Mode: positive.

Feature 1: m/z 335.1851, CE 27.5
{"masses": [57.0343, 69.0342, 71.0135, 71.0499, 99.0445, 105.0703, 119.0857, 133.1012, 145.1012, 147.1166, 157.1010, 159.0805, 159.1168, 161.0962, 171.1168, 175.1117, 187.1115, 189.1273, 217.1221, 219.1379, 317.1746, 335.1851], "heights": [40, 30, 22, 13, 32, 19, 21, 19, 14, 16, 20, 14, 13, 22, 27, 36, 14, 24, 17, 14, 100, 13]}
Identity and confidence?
Ion C19H27O5+, likely [M+H]+ of C19H26O5; structure open.
Peak formulas, by exact mass: 57.0343 C3H5O+ | 69.0342 C4H5O+ | 71.0135 C3H3O2+ | 71.0499 C4H7O+ | 99.0445 C5H7O2+ | 105.0703 C8H9+ | 119.0857 C9H11+ | 133.1012 C10H13+ | 145.1012 C11H13+ | 147.1166 C11H15+ | 157.1010 C12H13+ | 159.0805 C11H11O+ | 159.1168 C12H15+ | 161.0962 C11H13O+ | 171.1168 C13H15+ | 175.1117 C12H15O+ | 187.1115 C13H15O+ | 189.1273 C13H17O+ | 217.1221 C14H17O2+ | 219.1379 C14H19O2+ | 317.1746 C19H25O4+ | 335.1851 C19H27O5+ (precursor)

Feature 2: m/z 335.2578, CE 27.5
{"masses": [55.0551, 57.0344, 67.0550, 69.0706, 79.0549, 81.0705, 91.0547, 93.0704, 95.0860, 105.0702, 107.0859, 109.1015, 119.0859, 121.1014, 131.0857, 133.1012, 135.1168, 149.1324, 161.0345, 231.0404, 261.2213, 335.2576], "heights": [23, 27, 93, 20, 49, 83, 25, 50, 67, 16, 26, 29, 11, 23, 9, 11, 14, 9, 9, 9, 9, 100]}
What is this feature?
A weak lead: MG 18:3, C21H36O4, [M+H-H2O]+.
Peak formulas, by exact mass: 55.0551 C4H7+ | 57.0344 C3H5O+ | 67.0550 C5H7+ | 69.0706 C5H9+ | 79.0549 C6H7+ | 81.0705 C6H9+ | 91.0547 C7H7+ | 93.0704 C7H9+ | 95.0860 C7H11+ | 105.0702 C8H9+ | 107.0859 C8H11+ | 109.1015 C8H13+ | 119.0859 C9H11+ | 121.1014 C9H13+ | 131.0857 C10H11+ | 133.1012 C10H13+ | 135.1168 C10H15+ | 149.1324 C11H17+ | 261.2213 C18H29O+ | 335.2576 C21H35O3+ (precursor)

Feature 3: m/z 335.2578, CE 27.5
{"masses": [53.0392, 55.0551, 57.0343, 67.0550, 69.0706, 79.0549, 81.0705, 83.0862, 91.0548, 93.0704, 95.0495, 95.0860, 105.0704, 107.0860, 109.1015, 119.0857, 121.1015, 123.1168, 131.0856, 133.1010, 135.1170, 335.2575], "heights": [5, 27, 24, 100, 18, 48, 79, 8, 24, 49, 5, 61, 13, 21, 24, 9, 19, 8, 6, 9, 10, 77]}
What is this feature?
A weak lead: MG 18:3, C21H36O4, [M+H-H2O]+.
Peak formulas, by exact mass: 53.0392 C4H5+ | 55.0551 C4H7+ | 57.0343 C3H5O+ | 67.0550 C5H7+ | 69.0706 C5H9+ | 79.0549 C6H7+ | 81.0705 C6H9+ | 83.0862 C6H11+ | 91.0548 C7H7+ | 93.0704 C7H9+ | 95.0495 C6H7O+ | 95.0860 C7H11+ | 105.0704 C8H9+ | 107.0860 C8H11+ | 109.1015 C8H13+ | 119.0857 C9H11+ | 121.1015 C9H13+ | 123.1168 C9H15+ | 131.0856 C10H11+ | 133.1010 C10H13+ | 135.1170 C10H15+ | 335.2575 C21H35O3+ (precursor)

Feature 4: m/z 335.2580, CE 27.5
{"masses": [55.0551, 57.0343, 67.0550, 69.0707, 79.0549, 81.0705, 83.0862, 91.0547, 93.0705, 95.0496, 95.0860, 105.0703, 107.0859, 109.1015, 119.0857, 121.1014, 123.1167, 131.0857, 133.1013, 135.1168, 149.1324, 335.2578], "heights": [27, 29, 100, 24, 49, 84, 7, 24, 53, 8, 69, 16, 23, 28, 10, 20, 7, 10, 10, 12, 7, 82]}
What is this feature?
A weak lead: MG 18:3, C21H36O4, [M+H-H2O]+.
Peak formulas, by exact mass: 55.0551 C4H7+ | 57.0343 C3H5O+ | 67.0550 C5H7+ | 69.0707 C5H9+ | 79.0549 C6H7+ | 81.0705 C6H9+ | 83.0862 C6H11+ | 91.0547 C7H7+ | 93.0705 C7H9+ | 95.0496 C6H7O+ | 95.0860 C7H11+ | 105.0703 C8H9+ | 107.0859 C8H11+ | 109.1015 C8H13+ | 119.0857 C9H11+ | 121.1014 C9H13+ | 123.1167 C9H15+ | 131.0857 C10H11+ | 133.1013 C10H13+ | 135.1168 C10H15+ | 149.1324 C11H17+ | 335.2578 C21H35O3+ (precursor)

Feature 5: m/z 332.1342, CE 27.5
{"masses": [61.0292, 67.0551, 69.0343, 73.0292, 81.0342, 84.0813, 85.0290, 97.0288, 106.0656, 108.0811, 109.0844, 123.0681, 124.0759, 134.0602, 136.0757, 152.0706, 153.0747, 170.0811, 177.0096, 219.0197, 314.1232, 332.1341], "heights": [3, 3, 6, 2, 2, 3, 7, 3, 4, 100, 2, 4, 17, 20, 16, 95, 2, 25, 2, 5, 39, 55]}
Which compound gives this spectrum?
[M+H]+ of C14H21NO8; a weak lead is Pyridoxine + O-Hex, Cc1ncc(COC2OC(CO)C(O)C(O)C2O)c(CO)c1O or something close to it. Class: Pyridines and derivatives.
Chance of each structure for C14H21NO8 [M+H]+: Pyridoxine + O-Hex, Cc1ncc(COC2OC(CO)C(O)C(O)C2O)c(CO)c1O, p=24% | Cc1ncc(COCC2OC(O)C(O)C(O)C2O)c(CO)c1O, p=6% | Cc1ncc(COC2(CO)OC(CO)C(O)C2O)c(CO)c1O, p=4% | not listed, p=66%
Peak formulas, by exact mass: 69.0343 C4H5O+ | 85.0290 C4H5O2+ | 106.0656 C7H8N+ | 108.0811 C7H10N+ | 124.0759 C7H10NO+ | 134.0602 C8H8NO+ | 136.0757 C8H10NO+ | 152.0706 C8H10NO2+ | 170.0811 C8H12NO3+ | 314.1232 C14H20NO7+ | 332.1341 C14H22NO8+ (precursor)

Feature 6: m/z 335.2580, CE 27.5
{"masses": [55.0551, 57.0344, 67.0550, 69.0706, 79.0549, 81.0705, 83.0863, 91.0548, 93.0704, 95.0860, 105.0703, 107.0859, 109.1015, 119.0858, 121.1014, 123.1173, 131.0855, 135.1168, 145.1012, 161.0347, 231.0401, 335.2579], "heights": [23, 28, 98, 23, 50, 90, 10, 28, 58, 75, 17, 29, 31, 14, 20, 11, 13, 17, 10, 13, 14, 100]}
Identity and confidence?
A weak lead: MG 18:3, C21H36O4, [M+H-H2O]+.
Peak formulas, by exact mass: 55.0551 C4H7+ | 57.0344 C3H5O+ | 67.0550 C5H7+ | 69.0706 C5H9+ | 79.0549 C6H7+ | 81.0705 C6H9+ | 83.0863 C6H11+ | 91.0548 C7H7+ | 93.0704 C7H9+ | 95.0860 C7H11+ | 105.0703 C8H9+ | 107.0859 C8H11+ | 109.1015 C8H13+ | 119.0858 C9H11+ | 121.1014 C9H13+ | 123.1173 C9H15+ | 131.0855 C10H11+ | 135.1168 C10H15+ | 145.1012 C11H13+ | 335.2579 C21H35O3+ (precursor)

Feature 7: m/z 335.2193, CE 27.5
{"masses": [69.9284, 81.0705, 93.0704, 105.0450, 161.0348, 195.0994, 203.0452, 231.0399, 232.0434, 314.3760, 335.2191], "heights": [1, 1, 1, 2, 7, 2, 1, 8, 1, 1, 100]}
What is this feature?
Tentative composition C18H32NaO4+. This spectrum alone may not be enough to confirm it.

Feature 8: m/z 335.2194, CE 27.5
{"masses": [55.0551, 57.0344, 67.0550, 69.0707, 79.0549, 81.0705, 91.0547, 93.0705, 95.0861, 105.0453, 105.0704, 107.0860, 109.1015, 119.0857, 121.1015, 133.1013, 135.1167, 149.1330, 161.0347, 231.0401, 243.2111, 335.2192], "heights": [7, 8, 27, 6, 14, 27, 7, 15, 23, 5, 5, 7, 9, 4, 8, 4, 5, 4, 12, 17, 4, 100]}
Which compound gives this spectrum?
Ion C18H32NaO4+, likely [M+Na]+ of C18H32O4; structure open.
Peak formulas, by exact mass: 55.0551 C4H7+ | 57.0344 C3H5O+ | 67.0550 C5H7+ | 69.0707 C5H9+ | 79.0549 C6H7+ | 81.0705 C6H9+ | 91.0547 C7H7+ | 93.0705 C7H9+ | 95.0861 C7H11+ | 105.0704 C8H9+ | 107.0860 C8H11+ | 109.1015 C8H13+ | 119.0857 C9H11+ | 121.1015 C9H13+ | 133.1013 C10H13+ | 135.1167 C10H15+ | 149.1330 C11H17+ | 243.2111 C18H27+ | 335.2192 C18H32NaO4+ (precursor)

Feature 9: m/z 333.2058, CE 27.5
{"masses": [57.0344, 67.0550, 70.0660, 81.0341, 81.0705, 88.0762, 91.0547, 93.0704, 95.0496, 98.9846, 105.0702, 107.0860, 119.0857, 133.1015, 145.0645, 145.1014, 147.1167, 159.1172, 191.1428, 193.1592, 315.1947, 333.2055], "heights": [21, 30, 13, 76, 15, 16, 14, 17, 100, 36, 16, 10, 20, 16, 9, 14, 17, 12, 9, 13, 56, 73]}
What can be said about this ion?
Losses from the precursor: H2O to 315.1947. Low-mass fragments fit 159.1172 C12H15+, 147.1167 C11H15+, 145.1014 C11H13+, 145.0645 C10H9O+, 133.1015 C10H13+, 119.0857 C9H11+, 107.0860 C8H11+, 105.0702 C8H9+, 95.0496 C6H7O+, 93.0704 C7H9+, 91.0547 C7H7+, 88.0762 C4H10NO+, 81.0705 C6H9+, 81.0341 C5H5O+. No confident formula. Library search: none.

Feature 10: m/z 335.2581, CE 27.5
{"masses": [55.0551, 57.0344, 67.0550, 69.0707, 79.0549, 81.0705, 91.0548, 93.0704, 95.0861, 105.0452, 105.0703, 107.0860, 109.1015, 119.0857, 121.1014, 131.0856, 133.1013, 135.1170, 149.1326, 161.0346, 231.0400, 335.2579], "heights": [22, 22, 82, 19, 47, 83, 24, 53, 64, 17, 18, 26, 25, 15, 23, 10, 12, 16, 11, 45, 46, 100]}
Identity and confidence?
A weak lead: MG 18:3, C21H36O4, [M+H-H2O]+.
Peak formulas, by exact mass: 55.0551 C4H7+ | 57.0344 C3H5O+ | 67.0550 C5H7+ | 69.0707 C5H9+ | 79.0549 C6H7+ | 81.0705 C6H9+ | 91.0548 C7H7+ | 93.0704 C7H9+ | 95.0861 C7H11+ | 105.0703 C8H9+ | 107.0860 C8H11+ | 109.1015 C8H13+ | 119.0857 C9H11+ | 121.1014 C9H13+ | 131.0856 C10H11+ | 133.1013 C10H13+ | 135.1170 C10H15+ | 149.1326 C11H17+ | 335.2579 C21H35O3+ (precursor)

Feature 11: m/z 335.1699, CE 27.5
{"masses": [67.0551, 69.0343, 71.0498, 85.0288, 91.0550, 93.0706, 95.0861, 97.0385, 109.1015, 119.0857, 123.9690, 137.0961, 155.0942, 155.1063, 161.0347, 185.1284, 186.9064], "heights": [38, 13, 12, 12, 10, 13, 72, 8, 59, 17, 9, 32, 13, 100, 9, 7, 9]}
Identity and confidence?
Tentative composition C15H27O8+.
Peak formulas, by exact mass: 67.0551 C5H7+ | 69.0343 C4H5O+ | 71.0498 C4H7O+ | 85.0288 C4H5O2+ | 91.0550 C7H7+ | 93.0706 C7H9+ | 95.0861 C7H11+ | 109.1015 C8H13+ | 119.0857 C9H11+ | 137.0961 C9H13O+ | 155.1063 C9H15O2+

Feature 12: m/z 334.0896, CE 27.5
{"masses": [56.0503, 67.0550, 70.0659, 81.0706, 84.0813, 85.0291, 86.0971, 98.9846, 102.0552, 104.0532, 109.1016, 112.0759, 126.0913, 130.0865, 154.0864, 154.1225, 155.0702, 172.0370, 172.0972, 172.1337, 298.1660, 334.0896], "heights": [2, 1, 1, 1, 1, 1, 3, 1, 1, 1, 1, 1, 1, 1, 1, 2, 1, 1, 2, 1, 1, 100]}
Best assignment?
Losses from the precursor: C6H10O5 to 172.0370. Low-mass fragments fit 172.0972 C8H14NO3+, 155.0702 C8H11O3+, 154.0864 C8H12NO2+, 130.0865 C6H12NO2+, 126.0913 C7H12NO+, 112.0759 C6H10NO+, 109.1016 C8H13+, 102.0552 C4H8NO2+, 85.0291 C4H5O2+, 84.0813 C5H10N+, 81.0706 C6H9+. No confident formula. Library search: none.

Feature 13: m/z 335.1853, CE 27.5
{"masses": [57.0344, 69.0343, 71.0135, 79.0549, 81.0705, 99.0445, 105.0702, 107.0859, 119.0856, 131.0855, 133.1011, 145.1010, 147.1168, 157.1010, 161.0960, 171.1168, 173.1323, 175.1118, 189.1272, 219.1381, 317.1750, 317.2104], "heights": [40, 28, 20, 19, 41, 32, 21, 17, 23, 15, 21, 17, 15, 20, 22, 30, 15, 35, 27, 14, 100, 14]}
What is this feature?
Ion C19H27O5+, likely [M+H]+ of C19H26O5; structure open.
Peak formulas, by exact mass: 57.0344 C3H5O+ | 69.0343 C4H5O+ | 71.0135 C3H3O2+ | 79.0549 C6H7+ | 81.0705 C6H9+ | 99.0445 C5H7O2+ | 105.0702 C8H9+ | 107.0859 C8H11+ | 119.0856 C9H11+ | 131.0855 C10H11+ | 133.1011 C10H13+ | 145.1010 C11H13+ | 147.1168 C11H15+ | 157.1010 C12H13+ | 161.0960 C11H13O+ | 171.1168 C13H15+ | 173.1323 C13H17+ | 175.1118 C12H15O+ | 189.1272 C13H17O+ | 219.1381 C14H19O2+ | 317.1750 C19H25O4+

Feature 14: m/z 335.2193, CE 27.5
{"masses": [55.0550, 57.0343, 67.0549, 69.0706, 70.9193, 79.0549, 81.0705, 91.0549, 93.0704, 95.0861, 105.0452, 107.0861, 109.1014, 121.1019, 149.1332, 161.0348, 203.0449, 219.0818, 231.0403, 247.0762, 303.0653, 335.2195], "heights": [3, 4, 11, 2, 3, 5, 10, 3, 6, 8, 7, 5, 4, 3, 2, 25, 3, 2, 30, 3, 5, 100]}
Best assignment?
Tentative composition C18H32NaO4+. This spectrum alone may not be enough to confirm it.

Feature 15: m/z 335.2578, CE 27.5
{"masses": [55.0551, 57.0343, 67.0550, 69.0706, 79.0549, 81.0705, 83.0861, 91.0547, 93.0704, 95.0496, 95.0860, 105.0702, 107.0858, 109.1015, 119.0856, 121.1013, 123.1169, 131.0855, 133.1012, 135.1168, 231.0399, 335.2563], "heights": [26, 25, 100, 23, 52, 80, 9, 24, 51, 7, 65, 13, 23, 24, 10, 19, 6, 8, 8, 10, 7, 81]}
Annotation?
Low-mass fragments fit 135.1168 C10H15+, 133.1012 C10H13+, 131.0855 C10H11+, 123.1169 C9H15+, 121.1013 C9H13+, 119.0856 C9H11+, 109.1015 C8H13+, 107.0858 C8H11+, 105.0702 C8H9+, 95.0860 C7H11+, 95.0496 C6H7O+, 93.0704 C7H9+, 91.0547 C7H7+, 83.0861 C6H11+, 81.0705 C6H9+, 79.0549 C6H7+. No confident formula. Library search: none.

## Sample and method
Organism listed for the study: Leonurus japonicus
Instrument: Q Exactive
Data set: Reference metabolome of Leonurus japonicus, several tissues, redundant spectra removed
